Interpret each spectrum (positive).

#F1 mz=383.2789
[81.0705, 130] <C6H9+>
[89.0602, 806]
[93.0704, 164] <C7H9+>
[95.0860, 153] <C7H11+>
[109.1015, 143] <C8H13+>
[121.0650, 1000] <C8H9O+>
[122.0684, 102]
[133.0860, 368]
[147.0804, 95] <C10H11O+>
[165.0909, 582] <C10H13O2+>
[177.1124, 95]
[209.1170, 134] <C12H17O3+>
[271.1537, 766] <C14H23O5+ (*c1ccc(OCCOCCOCCOCCO)cc1)>
[272.1571, 147]
ID: Likely Triton X-45(n=4), CC(C)(C)CC(C)(C)c1ccc(OCCOCCOCCOCCO)cc1 (C22H38O5, [M+H]+). Likely class: Benzene and substituted derivatives. Confidence 0.74. Retention 5.3 min.
Candidates for C22H38O5 [M+H]+, with the chance of each: Triton X-45(n=4), CC(C)(C)CC(C)(C)c1ccc(OCCOCCOCCOCCO)cc1 0.74; none of these 0.26

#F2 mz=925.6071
[85.1017, 158] <C6H13+>
[87.0446, 457] <C4H7O2+>
[89.0602, 1000] <C4H9O2+>
[101.0601, 43] <C5H9O2+>
[117.0912, 54] <C6H13O2+>
[121.0649, 104] <C8H9O+>
[131.0704, 142] <C6H11O3+>
[133.0860, 624]
[147.0804, 82] <C10H11O+>
[149.0961, 67] <C10H13O+>
[175.0968, 72] <C8H15O4+>
[177.1122, 152]
[247.2054, 146] <C17H27O+>
[291.2314, 172] <C19H31O2+>
ID: [M+H]+ of C47H88O17; best candidate, uncertain: CCCCCCCCCc1ccc(OCCOCCOCCOCCOCCOCCOCCOCCOCCOCCOCCOCCOCCOCCOCCOCCO)cc1. Confidence 0.57. Retention 5.4 min.
Candidates for C47H88O17 [M+H]+, with the chance of each: CCCCCCCCCc1ccc(OCCOCCOCCOCCOCCOCCOCCOCCOCCOCCOCCOCCOCCOCCOCCOCCO)cc1 0.57; none of these 0.43

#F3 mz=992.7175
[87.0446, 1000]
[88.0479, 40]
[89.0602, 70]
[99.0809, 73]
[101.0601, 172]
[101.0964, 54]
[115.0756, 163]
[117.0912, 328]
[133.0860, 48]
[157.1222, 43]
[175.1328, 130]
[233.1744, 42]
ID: By mass alone: 117.0912 C6H13O2+, 115.0756 C6H11O2+, 101.0964 C6H13O+, 101.0601 C5H9O2+, 99.0809 C6H11O+, 89.0602 C4H9O2+, 87.0446 C4H7O2+. Formula: undetermined. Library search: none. Retention 5.7 min.

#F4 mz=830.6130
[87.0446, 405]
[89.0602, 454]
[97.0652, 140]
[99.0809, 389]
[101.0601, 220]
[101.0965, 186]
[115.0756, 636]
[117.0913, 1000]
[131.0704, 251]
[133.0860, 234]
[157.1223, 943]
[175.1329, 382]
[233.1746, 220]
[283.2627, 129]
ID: By mass alone: 157.1223 C9H17O2+, 131.0704 C6H11O3+, 117.0913 C6H13O2+, 115.0756 C6H11O2+, 101.0965 C6H13O+, 101.0601 C5H9O2+, 99.0809 C6H11O+, 97.0652 C6H9O+, 89.0602 C4H9O2+, 87.0446 C4H7O2+. Formula: undetermined. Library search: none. Retention 5.8 min.

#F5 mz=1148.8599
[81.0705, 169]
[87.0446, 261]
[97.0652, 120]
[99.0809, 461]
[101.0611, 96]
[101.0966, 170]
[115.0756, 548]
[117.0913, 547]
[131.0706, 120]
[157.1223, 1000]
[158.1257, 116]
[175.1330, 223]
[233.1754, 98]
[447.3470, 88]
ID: By mass alone: 157.1223 C9H17O2+, 131.0706 C6H11O3+, 117.0913 C6H13O2+, 115.0756 C6H11O2+, 101.0966 C6H13O+, 99.0809 C6H11O+, 97.0652 C6H9O+, 87.0446 C4H7O2+, 81.0705 C6H9+. Formula: undetermined. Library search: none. Retention 6.1 min.

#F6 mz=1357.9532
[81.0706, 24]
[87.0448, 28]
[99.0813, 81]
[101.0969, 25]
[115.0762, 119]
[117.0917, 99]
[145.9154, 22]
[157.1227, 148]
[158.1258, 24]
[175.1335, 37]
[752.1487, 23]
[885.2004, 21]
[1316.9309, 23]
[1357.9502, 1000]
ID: By mass alone: 157.1227 C9H17O2+, 117.0917 C6H13O2+, 115.0762 C6H11O2+, 99.0813 C6H11O+, 87.0448 C4H7O2+, 81.0706 C6H9+. Formula: undetermined. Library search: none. Retention 6.6 min.

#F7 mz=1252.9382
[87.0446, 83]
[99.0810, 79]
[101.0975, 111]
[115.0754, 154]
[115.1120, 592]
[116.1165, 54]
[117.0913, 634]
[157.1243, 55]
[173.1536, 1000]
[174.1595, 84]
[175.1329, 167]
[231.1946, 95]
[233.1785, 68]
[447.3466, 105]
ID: By mass alone: 173.1536 C10H21O2+, 117.0913 C6H13O2+, 115.1120 C7H15O+, 115.0754 C6H11O2+, 99.0810 C6H11O+, 87.0446 C4H7O2+. Formula: undetermined. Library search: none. Retention 6.7 min.

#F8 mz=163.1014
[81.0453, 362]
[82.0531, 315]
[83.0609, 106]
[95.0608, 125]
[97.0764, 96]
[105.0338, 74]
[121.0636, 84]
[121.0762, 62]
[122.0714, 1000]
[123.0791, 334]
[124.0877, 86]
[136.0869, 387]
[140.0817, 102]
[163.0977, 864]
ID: Formula: undetermined. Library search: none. Retention 6.9 min.

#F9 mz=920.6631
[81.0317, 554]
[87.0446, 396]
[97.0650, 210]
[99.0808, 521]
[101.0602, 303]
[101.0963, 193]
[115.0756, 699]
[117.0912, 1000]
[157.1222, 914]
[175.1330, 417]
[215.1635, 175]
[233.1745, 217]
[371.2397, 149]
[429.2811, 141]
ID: By mass alone: 157.1222 C9H17O2+, 117.0912 C6H13O2+, 115.0756 C6H11O2+, 101.0963 C6H13O+, 101.0602 C5H9O2+, 99.0808 C6H11O+, 97.0650 C6H9O+, 87.0446 C4H7O2+. Formula: undetermined. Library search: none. Retention 7.3 min.

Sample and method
Organism: Homo sapiens
Instrument: Q Exactive
Preparation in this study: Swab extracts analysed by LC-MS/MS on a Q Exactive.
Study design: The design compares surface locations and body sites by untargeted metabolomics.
Run details: material: skin swab; area: left
Dataset: MS Human habitat Group 3
MassIVE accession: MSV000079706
